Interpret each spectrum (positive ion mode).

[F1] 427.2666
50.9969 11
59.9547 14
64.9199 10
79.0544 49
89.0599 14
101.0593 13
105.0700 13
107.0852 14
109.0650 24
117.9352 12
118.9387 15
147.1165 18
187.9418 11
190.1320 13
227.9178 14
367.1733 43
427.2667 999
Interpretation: Fragments with one fitting formula: 147.1165 C11H15+, 109.0650 C7H9O+, 107.0852 C8H11+, 105.0700 C8H9+, 89.0599 C4H9O2+, 79.0544 C6H7+. Observed at 4.2 min.

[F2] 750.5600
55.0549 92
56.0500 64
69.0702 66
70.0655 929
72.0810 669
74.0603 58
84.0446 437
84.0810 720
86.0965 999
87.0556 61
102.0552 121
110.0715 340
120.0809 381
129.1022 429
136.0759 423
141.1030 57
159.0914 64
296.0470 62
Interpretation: Fragments with one fitting formula: 159.0914 C10H11N2+, 141.1030 C7H13N2O+, 136.0759 C8H10NO+, 129.1022 C6H13N2O+, 120.0809 C8H10N+, 102.0552 C4H8NO2+, 87.0556 C3H7N2O+, 86.0965 C5H12N+, 84.0810 C5H10N+, 84.0446 C4H6NO+, 74.0603 C3H8NO+, 72.0810 C4H10N+, 70.0655 C4H8N+, 69.0702 C5H9+, 56.0500 C3H6N+, 55.0549 C4H7+. Observed at 4.2 min.

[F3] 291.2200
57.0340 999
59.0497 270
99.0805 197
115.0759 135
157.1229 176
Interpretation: Fragments with one fitting formula: 99.0805 C6H11O+, 59.0497 C3H7O+, 57.0340 C3H5O+. Observed at 4.4 min.

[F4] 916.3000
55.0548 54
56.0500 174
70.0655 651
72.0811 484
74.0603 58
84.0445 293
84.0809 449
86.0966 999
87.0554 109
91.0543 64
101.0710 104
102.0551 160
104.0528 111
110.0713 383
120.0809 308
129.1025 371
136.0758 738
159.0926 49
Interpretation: Fragments with one fitting formula: 136.0758 C8H10NO+, 129.1025 C6H13N2O+, 120.0809 C8H10N+, 110.0713 C5H8N3+, 102.0551 C4H8NO2+, 101.0710 C4H9N2O+, 91.0543 C7H7+, 87.0554 C3H7N2O+, 86.0966 C5H12N+, 84.0809 C5H10N+, 84.0445 C4H6NO+, 74.0603 C3H8NO+, 72.0811 C4H10N+, 70.0655 C4H8N+, 56.0500 C3H6N+, 55.0548 C4H7+. Observed at 4.4 min.

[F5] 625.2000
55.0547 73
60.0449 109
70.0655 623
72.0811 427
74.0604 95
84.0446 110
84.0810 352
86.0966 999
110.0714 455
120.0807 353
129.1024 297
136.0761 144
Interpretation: Fragments with one fitting formula: 136.0761 C8H10NO+, 129.1024 C6H13N2O+, 120.0807 C8H10N+, 110.0714 C5H8N3+, 86.0966 C5H12N+, 84.0810 C5H10N+, 84.0446 C4H6NO+, 74.0604 C3H8NO+, 72.0811 C4H10N+, 70.0655 C4H8N+, 60.0449 C2H6NO+, 55.0547 C4H7+. Observed at 4.4 min.

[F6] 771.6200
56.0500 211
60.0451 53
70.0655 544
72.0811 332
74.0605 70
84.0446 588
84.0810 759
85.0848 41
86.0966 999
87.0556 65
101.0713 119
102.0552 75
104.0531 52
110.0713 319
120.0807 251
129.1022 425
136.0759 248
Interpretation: Fragments with one fitting formula: 136.0759 C8H10NO+, 129.1022 C6H13N2O+, 120.0807 C8H10N+, 110.0713 C5H8N3+, 102.0552 C4H8NO2+, 101.0713 C4H9N2O+, 87.0556 C3H7N2O+, 86.0966 C5H12N+, 84.0810 C5H10N+, 84.0446 C4H6NO+, 74.0605 C3H8NO+, 72.0811 C4H10N+, 70.0655 C4H8N+, 60.0451 C2H6NO+, 56.0500 C3H6N+. Observed at 4.5 min.

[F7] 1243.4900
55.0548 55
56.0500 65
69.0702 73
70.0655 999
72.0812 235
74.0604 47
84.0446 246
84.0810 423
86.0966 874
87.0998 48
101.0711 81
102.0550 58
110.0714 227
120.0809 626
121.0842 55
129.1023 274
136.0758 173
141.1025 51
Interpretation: Fragments with one fitting formula: 141.1025 C7H13N2O+, 136.0758 C8H10NO+, 129.1023 C6H13N2O+, 120.0809 C8H10N+, 110.0714 C5H8N3+, 102.0550 C4H8NO2+, 101.0711 C4H9N2O+, 86.0966 C5H12N+, 84.0810 C5H10N+, 84.0446 C4H6NO+, 72.0812 C4H10N+, 70.0655 C4H8N+, 69.0702 C5H9+, 56.0500 C3H6N+, 55.0548 C4H7+. Observed at 4.5 min.

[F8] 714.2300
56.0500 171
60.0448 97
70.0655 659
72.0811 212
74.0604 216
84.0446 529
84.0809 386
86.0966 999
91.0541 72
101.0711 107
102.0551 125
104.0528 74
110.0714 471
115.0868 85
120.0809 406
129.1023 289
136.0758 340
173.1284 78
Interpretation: Fragments with one fitting formula: 136.0758 C8H10NO+, 129.1023 C6H13N2O+, 120.0809 C8H10N+, 115.0868 C5H11N2O+, 110.0714 C5H8N3+, 102.0551 C4H8NO2+, 101.0711 C4H9N2O+, 91.0541 C7H7+, 86.0966 C5H12N+, 84.0809 C5H10N+, 84.0446 C4H6NO+, 74.0604 C3H8NO+, 72.0811 C4H10N+, 70.0655 C4H8N+, 60.0448 C2H6NO+, 56.0500 C3H6N+. Formula candidates: C25H40N5O19+ (97% of fragment height). Observed at 4.5 min.

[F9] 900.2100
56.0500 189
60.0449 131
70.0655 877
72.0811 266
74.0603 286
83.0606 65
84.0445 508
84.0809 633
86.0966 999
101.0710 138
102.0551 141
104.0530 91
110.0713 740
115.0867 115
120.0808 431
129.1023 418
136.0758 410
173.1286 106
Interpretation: Fragments with one fitting formula: 173.1286 C8H17N2O2+, 136.0758 C8H10NO+, 129.1023 C6H13N2O+, 120.0808 C8H10N+, 115.0867 C5H11N2O+, 110.0713 C5H8N3+, 102.0551 C4H8NO2+, 101.0710 C4H9N2O+, 86.0966 C5H12N+, 84.0809 C5H10N+, 84.0445 C4H6NO+, 83.0606 C4H7N2+, 74.0603 C3H8NO+, 72.0811 C4H10N+, 70.0655 C4H8N+, 60.0449 C2H6NO+, 56.0500 C3H6N+. Observed at 4.6 min.

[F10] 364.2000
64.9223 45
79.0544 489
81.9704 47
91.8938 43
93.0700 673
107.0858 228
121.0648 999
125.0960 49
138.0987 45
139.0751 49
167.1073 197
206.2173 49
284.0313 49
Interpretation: Fragments with one fitting formula: 167.1073 C10H15O2+, 121.0648 C8H9O+, 107.0858 C8H11+, 93.0700 C7H9+, 79.0544 C6H7+. Formula candidates: C22H26N3O2+ (75% of fragment height). Observed at 4.6 min.

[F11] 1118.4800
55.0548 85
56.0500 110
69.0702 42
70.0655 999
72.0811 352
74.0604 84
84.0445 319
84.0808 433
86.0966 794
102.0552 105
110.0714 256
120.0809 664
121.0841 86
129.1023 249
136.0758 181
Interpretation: Fragments with one fitting formula: 136.0758 C8H10NO+, 129.1023 C6H13N2O+, 120.0809 C8H10N+, 110.0714 C5H8N3+, 102.0552 C4H8NO2+, 86.0966 C5H12N+, 84.0808 C5H10N+, 84.0445 C4H6NO+, 74.0604 C3H8NO+, 72.0811 C4H10N+, 70.0655 C4H8N+, 56.0500 C3H6N+, 55.0548 C4H7+. Observed at 4.7 min.

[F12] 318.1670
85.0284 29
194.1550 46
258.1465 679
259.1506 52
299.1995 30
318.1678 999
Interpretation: Best ion formula, uncertain: C16H25NNaO4+. Observed at 4.7 min.
Peak assignments: 318.1678 = C16H25NNaO4+ precursor; 258.1465 = C14H21NNaO2+ loss of C2H4O2; 194.1550 = C12H20NO+; 85.0284 = C4H5O2+

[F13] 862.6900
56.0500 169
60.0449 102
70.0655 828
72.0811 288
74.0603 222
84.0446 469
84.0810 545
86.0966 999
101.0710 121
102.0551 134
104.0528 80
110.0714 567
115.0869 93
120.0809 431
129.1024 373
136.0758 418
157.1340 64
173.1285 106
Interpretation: Fragments with one fitting formula: 157.1340 C8H17N2O+, 136.0758 C8H10NO+, 129.1024 C6H13N2O+, 120.0809 C8H10N+, 115.0869 C5H11N2O+, 110.0714 C5H8N3+, 102.0551 C4H8NO2+, 101.0710 C4H9N2O+, 86.0966 C5H12N+, 84.0810 C5H10N+, 84.0446 C4H6NO+, 74.0603 C3H8NO+, 72.0811 C4H10N+, 70.0655 C4H8N+, 60.0449 C2H6NO+, 56.0500 C3H6N+. Observed at 4.7 min.

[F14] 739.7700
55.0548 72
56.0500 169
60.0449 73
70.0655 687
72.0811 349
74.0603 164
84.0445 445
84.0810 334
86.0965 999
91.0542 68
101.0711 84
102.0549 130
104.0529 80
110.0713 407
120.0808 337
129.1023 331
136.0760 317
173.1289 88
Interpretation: Fragments with one fitting formula: 136.0760 C8H10NO+, 129.1023 C6H13N2O+, 120.0808 C8H10N+, 110.0713 C5H8N3+, 102.0549 C4H8NO2+, 101.0711 C4H9N2O+, 91.0542 C7H7+, 86.0965 C5H12N+, 84.0810 C5H10N+, 84.0445 C4H6NO+, 74.0603 C3H8NO+, 72.0811 C4H10N+, 70.0655 C4H8N+, 60.0449 C2H6NO+, 56.0500 C3H6N+, 55.0548 C4H7+. Observed at 4.7 min.

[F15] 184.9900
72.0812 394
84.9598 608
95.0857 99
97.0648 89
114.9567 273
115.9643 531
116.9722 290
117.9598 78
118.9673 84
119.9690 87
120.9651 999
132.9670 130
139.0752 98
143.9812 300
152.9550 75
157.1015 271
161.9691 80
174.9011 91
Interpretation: Reads as inorganic or metal-containing ion. Observed at 4.8 min.

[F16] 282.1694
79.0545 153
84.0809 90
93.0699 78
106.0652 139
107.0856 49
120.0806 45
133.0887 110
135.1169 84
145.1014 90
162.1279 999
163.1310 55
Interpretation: Ion C15H24NO4+, likely [M+H]+ of C15H23NO4; structure open. Likely class: Carboxylic acids and derivatives. Observed at 4.8 min.
Peak assignments: 162.1279 = C11H16N+; 145.1014 = C11H13+; 135.1169 = C10H15+; 120.0806 = C8H10N+; 107.0856 = C8H11+; 106.0652 = C7H8N+; 93.0699 = C7H9+; 84.0809 = C5H10N+; 79.0545 = C6H7+

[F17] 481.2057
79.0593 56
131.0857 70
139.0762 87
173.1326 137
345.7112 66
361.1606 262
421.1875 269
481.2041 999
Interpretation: Fragments with one fitting formula: 173.1326 C13H17+, 139.0762 C8H11O2+, 131.0857 C10H11+. Formula candidates: C22H34NaO10+ (80% of fragment height). Observed at 4.9 min.

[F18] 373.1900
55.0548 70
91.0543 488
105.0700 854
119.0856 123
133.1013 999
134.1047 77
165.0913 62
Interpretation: Fragments with one fitting formula: 133.1013 C10H13+, 119.0856 C9H11+, 105.0700 C8H9+, 91.0543 C7H7+, 55.0548 C4H7+. Formula candidates: C24H25N2O2+ (95% of fragment height). Observed at 4.9 min.

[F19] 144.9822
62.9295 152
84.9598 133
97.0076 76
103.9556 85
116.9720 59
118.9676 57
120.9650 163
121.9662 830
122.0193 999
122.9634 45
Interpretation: Reads as inorganic or metal-containing ion. Observed at 4.9 min.

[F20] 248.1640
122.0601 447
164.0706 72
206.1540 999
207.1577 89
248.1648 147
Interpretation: Ion C15H22NO2+, likely [M+H]+ of C15H21NO2; structure open. Observed at 4.9 min.
Peak assignments: 248.1648 = C15H22NO2+ precursor; 206.1540 = C13H20NO+ loss of C2H2O; 164.0706 = C9H10NO2+ loss of C6H12; 122.0601 = C7H8NO+

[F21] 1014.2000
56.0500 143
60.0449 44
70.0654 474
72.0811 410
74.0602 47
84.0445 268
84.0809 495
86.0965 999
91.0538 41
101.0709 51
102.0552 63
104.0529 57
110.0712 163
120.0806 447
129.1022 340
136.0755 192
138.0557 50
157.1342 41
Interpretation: Fragments with one fitting formula: 138.0557 C7H8NO2+, 120.0806 C8H10N+, 110.0712 C5H8N3+, 102.0552 C4H8NO2+, 101.0709 C4H9N2O+, 86.0965 C5H12N+, 84.0809 C5H10N+, 84.0445 C4H6NO+, 72.0811 C4H10N+, 70.0654 C4H8N+, 56.0500 C3H6N+. Observed at 5.0 min.

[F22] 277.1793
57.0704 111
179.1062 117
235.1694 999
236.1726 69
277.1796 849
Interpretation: Tentatively (2,6-ditert-butyl-4-formylphenyl) acetate, CC(=O)Oc1c(C(C)(C)C)cc(C=O)cc1C(C)(C)C or a related isomer (C17H24O3, [M+H]+). Observed at 5.1 min.
Peak assignments: 277.1796 = C17H25O3+ precursor; 235.1694 = C15H23O2+ loss of C2H2O; 179.1062 = C11H15O2+ loss of C6H10O; 57.0704 = C4H9+
Chance of each structure for C17H24O3 [M+H]+: (2,6-ditert-butyl-4-formylphenyl) acetate, CC(=O)Oc1c(C(C)(C)C)cc(C=O)cc1C(C)(C)C (0.32); (2,4-ditert-butyl-6-formylphenyl) acetate, CC(=O)Oc1c(C=O)cc(C(C)(C)C)cc1C(C)(C)C (0.05); (3,6-ditert-butyl-2-formylphenyl) acetate, CC(=O)Oc1c(C(C)(C)C)ccc(C(C)(C)C)c1C=O (0.03); CC(=O)OC=C1C=C(C(C)(C)C)C(=O)C(C(C)(C)C)=C1 (0.03); not listed (0.57)

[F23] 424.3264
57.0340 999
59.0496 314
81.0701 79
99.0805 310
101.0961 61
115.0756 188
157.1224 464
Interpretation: [M+NH4]+ of C21H42O7; best candidate, uncertain: C=CCOCC(C)OCC(C)OCC(C)OCC(C)OCC(C)OCC(C)O. Likely class: Organooxygen compounds. Observed at 5.3 min.
Peak assignments: 157.1224 = C9H17O2+; 115.0756 = C6H11O2+; 101.0961 = C6H13O+; 99.0805 = C6H11O+; 81.0701 = C6H9+; 59.0496 = C3H7O+; 57.0340 = C3H5O+
Chance of each structure for C21H42O7 [M+NH4]+: C=CCOCC(C)OCC(C)OCC(C)OCC(C)OCC(C)OCC(C)O (0.62); C=CCOC(C)COC(C)COC(C)COC(C)COC(C)COC(C)CO (in silico) (0.03); not listed (0.35)

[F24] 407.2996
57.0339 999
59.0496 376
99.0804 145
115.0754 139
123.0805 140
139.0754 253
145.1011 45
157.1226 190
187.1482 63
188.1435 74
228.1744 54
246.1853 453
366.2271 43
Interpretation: [M+H]+ of C21H42O7; best candidate, uncertain: C=CCOCC(C)OCC(C)OCC(C)OCC(C)OCC(C)OCC(C)O. Likely class: Organooxygen compounds. Observed at 5.3 min.
Peak assignments: 187.1482 = C14H19+; 157.1226 = C9H17O2+; 145.1011 = C11H13+; 139.0754 = C8H11O2+; 123.0805 = C8H11O+; 115.0754 = C6H11O2+; 99.0804 = C6H11O+; 59.0496 = C3H7O+; 57.0339 = C3H5O+
Chance of each structure for C21H42O7 [M+H]+: C=CCOCC(C)OCC(C)OCC(C)OCC(C)OCC(C)OCC(C)O (0.55); not listed (0.45)

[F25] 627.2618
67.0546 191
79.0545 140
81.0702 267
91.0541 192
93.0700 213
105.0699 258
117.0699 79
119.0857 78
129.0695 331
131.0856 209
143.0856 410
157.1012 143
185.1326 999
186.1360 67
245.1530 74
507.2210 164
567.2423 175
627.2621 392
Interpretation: Best ion formula, uncertain: C28H44NaO14+. This ion alone may not settle the call. Observed at 5.4 min.
Peak assignments: 627.2621 = C28H44NaO14+ precursor; 567.2423 = C26H40NaO12+ loss of C2H4O2; 245.1530 = C16H21O2+; 185.1326 = C14H17+; 157.1012 = C12H13+; 143.0856 = C11H11+; 131.0856 = C10H11+; 129.0695 = C10H9+; 119.0857 = C9H11+; 117.0699 = C9H9+; 105.0699 = C8H9+; 93.0700 = C7H9+; 91.0541 = C7H7+; 81.0702 = C6H9+; 79.0545 = C6H7+; 67.0546 = C5H7+

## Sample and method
Species: Mus musculus
Instrument: Q Exactive
Preparation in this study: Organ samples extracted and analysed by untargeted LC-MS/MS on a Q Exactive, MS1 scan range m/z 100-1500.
Material: spleen
Sex: female
Dataset: ABX 3D Mouse Plates 22-28
